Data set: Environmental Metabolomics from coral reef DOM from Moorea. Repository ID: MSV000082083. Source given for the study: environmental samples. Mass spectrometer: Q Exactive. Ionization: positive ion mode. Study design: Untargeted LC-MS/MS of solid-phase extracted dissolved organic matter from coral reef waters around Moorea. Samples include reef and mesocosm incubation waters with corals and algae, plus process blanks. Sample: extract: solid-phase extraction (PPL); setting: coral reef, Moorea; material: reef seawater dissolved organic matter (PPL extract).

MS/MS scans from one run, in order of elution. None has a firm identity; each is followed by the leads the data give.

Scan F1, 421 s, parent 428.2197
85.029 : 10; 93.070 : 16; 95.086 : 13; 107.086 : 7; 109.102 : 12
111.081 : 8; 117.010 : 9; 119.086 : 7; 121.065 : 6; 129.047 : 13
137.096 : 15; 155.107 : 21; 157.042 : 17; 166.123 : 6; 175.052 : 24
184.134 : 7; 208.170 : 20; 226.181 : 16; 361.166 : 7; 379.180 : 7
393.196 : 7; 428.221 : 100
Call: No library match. Ranked ion formulas (unconfirmed): C21H35NO6P+ 0.08. Fragments with one fitting formula: 166.123 C10H16NO+, 155.107 C9H15O2+, 137.096 C9H13O+, 121.065 C8H9O+, 119.086 C9H11+, 111.081 C7H11O+, 109.102 C8H13+, 107.086 C8H11+, 95.086 C7H11+, 93.070 C7H9+, 85.029 C4H5O2+.

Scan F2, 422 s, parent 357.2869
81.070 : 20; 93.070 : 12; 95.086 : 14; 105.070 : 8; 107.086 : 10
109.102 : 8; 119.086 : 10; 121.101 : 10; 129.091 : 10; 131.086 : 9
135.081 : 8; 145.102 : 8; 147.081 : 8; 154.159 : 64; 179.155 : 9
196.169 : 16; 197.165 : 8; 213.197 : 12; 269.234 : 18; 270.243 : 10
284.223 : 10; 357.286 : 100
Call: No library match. Ranked ion formulas (unconfirmed): C18H37N4O3+ 0.66. The first would be C18H36N4O3 as [M+H]+. If C18H37N4O3+: fragment formulas: 284.223 C16H30NO3+, 270.243 C16H32NO2+, 269.234 C14H29N4O+, 213.197 C12H25N2O+, 197.165 C11H21N2O+, 179.155 C11H19N2+, 154.159 C10H20N+, 147.081 C10H11O+, 145.102 C11H13+, 135.081 C9H11O+, 131.086 C10H11+, 129.091 C7H13O2+, 121.101 C9H13+, 119.086 C9H11+, 109.102 C8H13+, 107.086 C8H11+, 105.070 C8H9+, 95.086 C7H11+, 93.070 C7H9+, 81.070 C6H9+.

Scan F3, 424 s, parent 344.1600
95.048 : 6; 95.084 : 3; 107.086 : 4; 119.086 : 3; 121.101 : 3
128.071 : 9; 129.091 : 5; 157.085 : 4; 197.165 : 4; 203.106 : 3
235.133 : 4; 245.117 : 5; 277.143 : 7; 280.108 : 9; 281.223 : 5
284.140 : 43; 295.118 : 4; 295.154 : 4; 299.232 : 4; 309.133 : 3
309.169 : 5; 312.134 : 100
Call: Reads as metal adduct ion. Confidence 0.62.

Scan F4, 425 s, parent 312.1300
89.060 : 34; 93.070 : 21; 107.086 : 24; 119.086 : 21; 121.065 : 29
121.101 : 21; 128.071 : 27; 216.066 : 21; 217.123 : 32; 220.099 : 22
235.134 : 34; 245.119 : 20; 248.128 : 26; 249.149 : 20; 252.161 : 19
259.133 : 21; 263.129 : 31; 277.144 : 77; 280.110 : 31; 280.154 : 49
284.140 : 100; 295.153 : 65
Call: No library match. No formula scored well. Fragments with one fitting formula: 128.071 C6H10NO2+, 121.101 C9H13+, 107.086 C8H11+, 93.070 C7H9+, 89.060 C4H9O2+. Possible markers: 89.060 (polyethylene glycol unit).

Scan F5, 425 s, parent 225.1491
81.070 : 8 C6H9+ loss of C7H12O3; 85.065 : 8 C5H9O+ loss of C8H12O2; 93.070 : 7 C7H9+ loss of C6H12O3; 95.061 : 83; 95.086 : 11 C7H11+ loss of C6H10O3
99.044 : 9 C5H7O2+ loss of C8H14O; 105.070 : 8 C8H9+ loss of C5H12O3; 107.086 : 15 C8H11+ loss of C5H10O3; 109.101 : 100 C8H13+ loss of C5H8O3; 119.086 : 11 C9H11+ loss of C4H10O3
121.101 : 20 C9H13+ loss of C4H8O3; 123.081 : 7 C8H11O+ loss of C5H10O2; 131.086 : 8 C10H11+ loss of C3H10O3; 147.117 : 24 C11H15+ loss of C2H6O3; 149.096 : 29 C10H13O+ loss of C3H8O2
161.133 : 8 C12H17+ loss of CH2O2 + H2O; 165.091 : 14 C10H13O2+ loss of C3H8O; 165.128 : 13 C11H17O+ loss of C2H4O2; 189.128 : 15 C13H17O+ loss of 2 H2O; 207.139 : 20 C13H19O2+ loss of H2O
207.186 : 96; 225.149 : 31 C13H21O3+ precursor
Call: C13H21O3+; most likely C13H20O3 as [M+H]+. No structure assigned. Confidence 0.86.

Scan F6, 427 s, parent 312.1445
89.060 : 3; 160.076 : 8 C10H10NO+ loss of C5H12O5; 188.071 : 50; 216.066 : 100 C12H10NO3+ loss of C3H12O3; 248.092 : 60 C13H14NO4+ loss of C2H8O2
277.144 : 2; 295.153 : 2
Call: Ion formula probably C15H22NO6+. Confidence 0.72.

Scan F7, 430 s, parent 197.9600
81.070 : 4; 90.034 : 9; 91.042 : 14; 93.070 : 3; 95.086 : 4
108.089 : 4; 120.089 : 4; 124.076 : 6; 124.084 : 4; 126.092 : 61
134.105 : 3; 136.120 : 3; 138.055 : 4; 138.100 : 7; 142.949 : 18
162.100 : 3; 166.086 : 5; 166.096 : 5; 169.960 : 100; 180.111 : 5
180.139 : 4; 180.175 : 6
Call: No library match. No formula scored well.

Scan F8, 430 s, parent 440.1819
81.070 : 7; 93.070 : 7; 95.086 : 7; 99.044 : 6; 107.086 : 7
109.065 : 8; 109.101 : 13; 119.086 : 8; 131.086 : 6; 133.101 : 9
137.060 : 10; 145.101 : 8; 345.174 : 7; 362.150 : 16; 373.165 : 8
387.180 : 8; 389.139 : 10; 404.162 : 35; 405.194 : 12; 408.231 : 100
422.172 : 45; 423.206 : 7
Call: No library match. No formula scored well. Losses from the precursor: H2O to 422.172, 2 H2O to 404.162. Fragments with one fitting formula: 145.101 C11H13+, 137.060 C8H9O2+, 133.101 C10H13+, 131.086 C10H11+, 119.086 C9H11+, 109.101 C8H13+, 109.065 C7H9O+, 107.086 C8H11+, 99.044 C5H7O2+, 95.086 C7H11+, 93.070 C7H9+, 81.070 C6H9+.

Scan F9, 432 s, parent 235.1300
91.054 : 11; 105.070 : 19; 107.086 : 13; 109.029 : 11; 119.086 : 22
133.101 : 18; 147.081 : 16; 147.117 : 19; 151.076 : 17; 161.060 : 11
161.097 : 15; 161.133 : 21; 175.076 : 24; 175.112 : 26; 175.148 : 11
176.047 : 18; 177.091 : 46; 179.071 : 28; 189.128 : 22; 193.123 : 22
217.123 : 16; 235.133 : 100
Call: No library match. No formula scored well. Fragments with one fitting formula: 107.086 C8H11+.

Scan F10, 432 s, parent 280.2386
81.070 : 13 C6H9+ loss of C10H21N3O; 84.056 : 3 C3H6N3+ loss of C13H24O; 85.065 : 11 C5H9O+ loss of C11H21N3; 93.070 : 19 C7H9+ loss of C9H21N3O; 95.086 : 4 C7H11+ loss of C9H19N3O
107.086 : 9 C8H11+ loss of C8H19N3O; 110.072 : 3 C5H8N3+ loss of C11H22O; 119.086 : 3 C9H11+ loss of C7H19N3O; 123.081 : 5 C8H11O+ loss of C8H19N3; 126.022 : 4
126.103 : 19 C6H12N3+ loss of C10H18O; 128.118 : 18 C6H14N3+ loss of C10H16O; 135.117 : 13 C10H15+ loss of C6H15N3O; 144.113 : 17 C6H14N3O+ loss of C10H16; 147.081 : 6 C10H11O+ loss of C6H19N3
161.096 : 3; 194.166 : 16 C11H20N3+ loss of C5H10O; 248.130 : 3; 262.181 : 7; 262.228 : 9 C16H28N3+ loss of H2O
263.128 : 5; 280.238 : 100 C16H30N3O+ precursor
Call: Ion formula probably C16H30N3O+. The call may need more than this one scan. Confidence 0.71.

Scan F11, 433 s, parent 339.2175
81.070 : 9 C6H9+; 85.065 : 7 C5H9O+; 93.070 : 8 C7H9+; 95.086 : 7 C7H11+; 99.044 : 85 C5H7O2+
107.086 : 8 C8H11+; 109.065 : 12 C7H9O+; 109.101 : 12 C8H13+; 119.086 : 7 C9H11+; 121.102 : 7 C9H13+
123.081 : 13 C8H11O+; 131.070 : 36 C6H11O3+; 133.101 : 9 C10H13+; 151.076 : 100 C9H11O2+ loss of C10H20O3; 189.128 : 28 C13H17O+ loss of C6H14O4
207.138 : 53 C13H19O2+ loss of C6H12O3; 233.118 : 7; 249.149 : 16 C15H21O3+ loss of C4H10O2; 251.128 : 7 C14H19O4+ loss of C5H12O; 289.180 : 11 C18H25O3+ loss of CH6O2
307.190 : 56 C18H27O4+ loss of CH4O; 339.217 : 10 C19H31O5+ precursor
Call: C19H31O5+; most likely C19H30O5 as [M+H]+. No structure assigned. Confidence 0.75.

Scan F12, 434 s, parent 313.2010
115.075 : 18 C6H11O2+ loss of C11H18O3; 119.086 : 8 C9H11+ loss of C8H18O5; 123.081 : 10 C8H11O+ loss of C9H18O4; 147.081 : 17 C10H11O+ loss of C7H18O4; 151.076 : 68 C9H11O2+ loss of C8H18O3
163.076 : 6 C10H11O2+ loss of C7H18O3; 165.091 : 11 C10H13O2+ loss of C7H16O3; 175.076 : 12; 185.133 : 7 C14H17+ loss of C3H12O5; 189.128 : 20
193.086 : 56; 203.143 : 14 C14H19O+ loss of C3H10O4; 207.103 : 10; 207.138 : 43 C13H19O2+ loss of C4H10O3; 213.128 : 25 C15H17O+ loss of C2H12O4
221.154 : 13 C14H21O2+ loss of C3H8O3; 231.138 : 34 C15H19O2+ loss of C2H10O3; 249.149 : 100 C15H21O3+ loss of C2H8O2; 263.164 : 13 C16H23O3+ loss of CH6O2; 281.175 : 39 C16H25O4+ loss of CH4O
295.191 : 12 C17H27O4+ loss of H2O; 313.202 : 16 C17H29O5+ precursor
Call: C17H29O5+; most likely C17H28O5 as [M+H]+. No structure assigned. Confidence 0.83.
Structure candidates for C17H28O5 [M+H]+, most likely first: Arteether, CCOC1OC2OC3(C)CCC4C(C)CCC(C1C)C24OO3: 0.11; methyl 9-(2-methoxy-3,4-dimethyl-5-oxofuran-2-yl)nonanoate, COC(=O)CCCCCCCCC1(OC)OC(=O)C(C)=C1C: 0.10; something else: 0.79

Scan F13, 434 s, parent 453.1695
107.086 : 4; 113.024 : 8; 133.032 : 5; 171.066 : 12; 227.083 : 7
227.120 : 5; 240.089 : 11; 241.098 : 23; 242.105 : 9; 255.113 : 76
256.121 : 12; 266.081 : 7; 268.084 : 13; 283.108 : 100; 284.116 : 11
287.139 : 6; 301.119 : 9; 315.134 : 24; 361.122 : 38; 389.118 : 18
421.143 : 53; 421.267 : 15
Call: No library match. No formula scored well. Losses from the precursor: CH4O to 421.143. Fragments with one fitting formula: 171.066 C8H11O4+, 113.024 C5H5O3+.

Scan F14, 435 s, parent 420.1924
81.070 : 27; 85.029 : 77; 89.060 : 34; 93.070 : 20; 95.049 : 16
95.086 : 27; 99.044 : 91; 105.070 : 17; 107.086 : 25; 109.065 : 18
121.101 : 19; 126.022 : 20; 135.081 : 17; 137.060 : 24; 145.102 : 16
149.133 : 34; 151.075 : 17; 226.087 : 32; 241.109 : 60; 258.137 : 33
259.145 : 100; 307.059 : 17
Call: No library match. No formula scored well. Fragments with one fitting formula: 149.133 C11H17+, 145.102 C11H13+, 137.060 C8H9O2+, 135.081 C9H11O+, 121.101 C9H13+, 109.065 C7H9O+, 107.086 C8H11+, 105.070 C8H9+, 99.044 C5H7O2+, 95.086 C7H11+, 95.049 C6H7O+, 93.070 C7H9+, 89.060 C4H9O2+, 85.029 C4H5O2+, 81.070 C6H9+. Possible markers: 89.060 (polyethylene glycol unit).

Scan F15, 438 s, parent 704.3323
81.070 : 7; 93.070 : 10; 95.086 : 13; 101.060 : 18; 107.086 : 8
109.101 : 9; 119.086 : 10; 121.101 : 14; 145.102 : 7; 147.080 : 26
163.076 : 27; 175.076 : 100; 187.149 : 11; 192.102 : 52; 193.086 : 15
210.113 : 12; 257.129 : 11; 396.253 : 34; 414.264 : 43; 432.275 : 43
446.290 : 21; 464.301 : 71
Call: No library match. Ranked ion formulas (unconfirmed): C33H54NO13S+ 0.11. Fragments with one fitting formula: 147.080 C10H11O+, 145.102 C11H13+, 121.101 C9H13+, 119.086 C9H11+, 109.101 C8H13+, 107.086 C8H11+, 101.060 C5H9O2+, 95.086 C7H11+, 93.070 C7H9+, 81.070 C6H9+.

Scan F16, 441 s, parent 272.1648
79.055 : 13 C6H7+ loss of C11H15NO2; 81.070 : 44 C6H9+ loss of C11H13NO2; 91.054 : 12 C7H7+ loss of C10H15NO2; 92.050 : 14 C6H6N+ loss of C11H16O2; 93.058 : 13 C6H7N+•
93.070 : 15 C7H9+ loss of C10H13NO2; 95.086 : 24 C7H11+ loss of C10H11NO2; 105.070 : 12 C8H9+ loss of C9H13NO2; 107.086 : 17 C8H11+ loss of C9H11NO2; 118.065 : 45 C8H8N+ loss of C9H14O2
119.086 : 13 C9H11+ loss of C8H11NO2; 130.065 : 23 C9H8N+ loss of C8H14O2; 144.081 : 100 C10H10N+ loss of C7H12O2; 146.097 : 12 C10H12N+ loss of C7H10O2; 147.117 : 12 C11H15+ loss of C6H7NO2
156.081 : 21 C11H10N+ loss of C6H12O2; 177.092 : 15 C11H13O2+ loss of C6H9N; 212.144 : 99 C15H18N+ loss of C2H4O2; 237.149 : 22; 240.069 : 15
255.160 : 12; 272.165 : 81 C17H22NO2+ precursor
Call: C17H22NO2+; most likely C17H21NO2 as [M+H]+. No structure assigned. Confidence 0.79.

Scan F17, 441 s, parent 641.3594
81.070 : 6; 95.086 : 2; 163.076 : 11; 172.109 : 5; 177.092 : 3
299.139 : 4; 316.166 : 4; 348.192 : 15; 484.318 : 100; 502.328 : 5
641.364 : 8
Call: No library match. Ranked ion formulas (unconfirmed): C31H53N4O8S+ 0.58. The first would be C31H52N4O8S as [M+H]+. If C31H53N4O8S+: fragment formulas: 502.328 C28H44N3O5+, 484.318 C28H42N3O4+, 348.192 C18H26N3O4+, 316.166 C17H22N3O3+, 172.109 C7H14N3O2+, 163.076 C10H11O2+, 81.070 C6H9+.

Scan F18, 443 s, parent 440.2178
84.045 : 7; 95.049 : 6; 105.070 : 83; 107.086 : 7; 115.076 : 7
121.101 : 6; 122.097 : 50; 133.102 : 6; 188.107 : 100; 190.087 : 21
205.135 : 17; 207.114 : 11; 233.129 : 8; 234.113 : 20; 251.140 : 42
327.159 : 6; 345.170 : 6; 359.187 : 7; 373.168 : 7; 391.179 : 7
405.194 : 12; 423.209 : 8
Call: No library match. No formula scored well. Fragments with one fitting formula: 133.102 C10H13+, 122.097 C8H12N+, 121.101 C9H13+, 115.076 C6H11O2+, 107.086 C8H11+, 105.070 C8H9+, 95.049 C6H7O+, 84.045 C4H6NO+.

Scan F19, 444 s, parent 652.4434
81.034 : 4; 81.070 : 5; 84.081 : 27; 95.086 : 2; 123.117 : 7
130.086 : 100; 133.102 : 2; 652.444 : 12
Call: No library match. Ranked ion formulas (unconfirmed): C36H62NO9+ 0.83. If C36H62NO9+: peaks explained: 123.117 C9H15+, 81.070 C6H9+, 81.034 C5H5O+.

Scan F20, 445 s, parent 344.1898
79.055 : 11 C6H7+; 81.070 : 17 C6H9+; 93.070 : 29 C7H9+; 95.086 : 19 C7H11+; 107.086 : 41 C8H11+
109.101 : 16 C8H13+; 119.086 : 12 C9H11+; 121.065 : 9 C8H9O+; 121.101 : 16 C9H13+; 122.027 : 15 C3H8NO2S+
131.086 : 23 C10H11+; 133.101 : 11 C10H13+; 135.081 : 13 C9H11O+; 147.117 : 23 C11H15+ loss of C6H15NO4S; 149.097 : 12 C10H13O+ loss of C7H17NO3S
149.133 : 100 C11H17+ loss of C6H13NO4S; 163.148 : 26 C12H19+ loss of C5H11NO4S; 173.133 : 59 C13H17+ loss of C4H13NO4S; 189.128 : 33 C13H17O+ loss of C4H13NO3S; 191.143 : 72 C13H19O+ loss of C4H11NO3S
223.170 : 28 C14H23O2+ loss of C3H7NO2S; 344.189 : 16 C17H30NO4S+ precursor
Call: C17H30NO4S+; most likely C17H29NO4S as [M+H]+. No structure assigned. Confidence 0.84.

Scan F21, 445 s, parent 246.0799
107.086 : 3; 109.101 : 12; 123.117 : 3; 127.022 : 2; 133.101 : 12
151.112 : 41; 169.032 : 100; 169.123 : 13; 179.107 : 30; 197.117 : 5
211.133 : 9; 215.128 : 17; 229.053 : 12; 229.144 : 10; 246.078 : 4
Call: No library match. No formula scored well. Losses from the precursor: NH3 to 229.053. Fragments with one fitting formula: 151.112 C10H15O+, 109.101 C8H13+.

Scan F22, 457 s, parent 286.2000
81.070 : 4; 84.045 : 16 C4H6NO+; 112.076 : 4; 123.117 : 2; 147.117 : 3
182.154 : 100 C11H20NO+ loss of C4H8O3; 200.201 : 3; 236.165 : 4; 240.196 : 6 C14H26NO2+ loss of CH2O2; 250.112 : 2
254.175 : 2; 271.214 : 8; 286.203 : 4 C15H28NO4+ precursor
Call: Ion formula probably C15H28NO4+. Confidence 0.78.
